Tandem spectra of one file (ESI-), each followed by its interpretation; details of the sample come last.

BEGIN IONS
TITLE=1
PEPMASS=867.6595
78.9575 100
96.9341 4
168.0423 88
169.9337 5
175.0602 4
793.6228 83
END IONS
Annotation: Ion formula C49H92N2O8P-; adduct and structure open. tR 3.3 min. Collision energy 32.5.

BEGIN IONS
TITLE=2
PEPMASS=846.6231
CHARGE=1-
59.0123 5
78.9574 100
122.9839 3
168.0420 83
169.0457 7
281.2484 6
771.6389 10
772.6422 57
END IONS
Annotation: Tentative composition C46H89NO10P-. The spectrum may be mixed. tR 3.4 min. Collision energy 32.5.

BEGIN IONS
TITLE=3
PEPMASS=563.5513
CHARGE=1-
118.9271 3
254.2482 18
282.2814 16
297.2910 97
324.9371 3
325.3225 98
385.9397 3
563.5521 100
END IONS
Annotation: Ion C36H71N2O2-, likely [M-H]- of C36H72N2O2; structure open. Estimated probability 0.97. tR 3.5 min. Collision energy 32.5.
Structure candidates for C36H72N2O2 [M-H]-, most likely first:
N-[2-(hexadecanoylamino)ethyl]octadecanamide, CCCCCCCCCCCCCCCCCC(=O)NCCNC(=O)CCCCCCCCCCCCCCC, p=0.46
something else, p=0.54
Assigned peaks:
563.5521 C36H71N2O2- (precursor)
297.2910 C18H37N2O-
254.2482 C16H32NO-

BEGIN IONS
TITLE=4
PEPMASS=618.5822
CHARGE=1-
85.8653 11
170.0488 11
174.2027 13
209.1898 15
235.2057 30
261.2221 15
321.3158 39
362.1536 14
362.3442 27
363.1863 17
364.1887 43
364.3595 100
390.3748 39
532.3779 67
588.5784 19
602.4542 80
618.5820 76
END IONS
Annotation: Tentative composition C40H76NO3-. Another ion of the same compound would help confirm this. tR 3.5 min. Collision energy 32.5.

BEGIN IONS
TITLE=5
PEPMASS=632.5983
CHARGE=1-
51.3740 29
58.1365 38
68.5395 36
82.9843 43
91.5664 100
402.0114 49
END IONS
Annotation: Tentative composition C41H78NO3-. A better scan would help confirm this. Much of the strong signal is not assigned to this ion. tR 3.6 min. Collision energy 32.5.

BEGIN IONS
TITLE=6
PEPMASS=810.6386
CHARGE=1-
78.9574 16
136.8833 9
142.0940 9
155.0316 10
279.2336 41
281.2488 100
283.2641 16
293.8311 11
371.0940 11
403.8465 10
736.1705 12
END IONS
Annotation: Ion formula C47H89NO7P-; adduct and structure open. tR 3.6 min. Collision energy 32.5.

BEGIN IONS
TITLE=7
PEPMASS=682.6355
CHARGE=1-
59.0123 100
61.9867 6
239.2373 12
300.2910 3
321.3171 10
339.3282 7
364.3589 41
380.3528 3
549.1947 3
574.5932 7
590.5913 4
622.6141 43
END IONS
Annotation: Ion formula C42H84NO5-; adduct and structure open. tR 3.6 min. Collision energy 32.5.

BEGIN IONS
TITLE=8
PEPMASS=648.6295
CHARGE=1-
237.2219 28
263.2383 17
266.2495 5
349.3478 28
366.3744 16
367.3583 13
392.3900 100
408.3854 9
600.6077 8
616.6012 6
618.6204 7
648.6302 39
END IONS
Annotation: Tentatively the lipid Cer 42:1;O2 (C42H83NO3, [M-H]-). tR 3.6 min. Collision energy 32.5.

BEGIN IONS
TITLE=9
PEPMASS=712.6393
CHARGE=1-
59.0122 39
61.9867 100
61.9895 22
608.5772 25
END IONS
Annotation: Tentative composition C44H87ClNO3-. Another ion of the same compound would help confirm this. Much of the strong signal is not assigned to this ion. tR 3.7 min. Collision energy 32.5.

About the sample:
Source: Homo sapiens
Instrument: Thermo Q Exactive Orbitrap
Extract: methanol
Clinical group: healthy control
Material: whole blood
Method: reversed-phase C18, negative mode
This injection: sample source: Whole blood; chromatography: Reversed phase; Phenomenex Kinetex C18 (30 x 2.1mm,1.7um)
Dataset: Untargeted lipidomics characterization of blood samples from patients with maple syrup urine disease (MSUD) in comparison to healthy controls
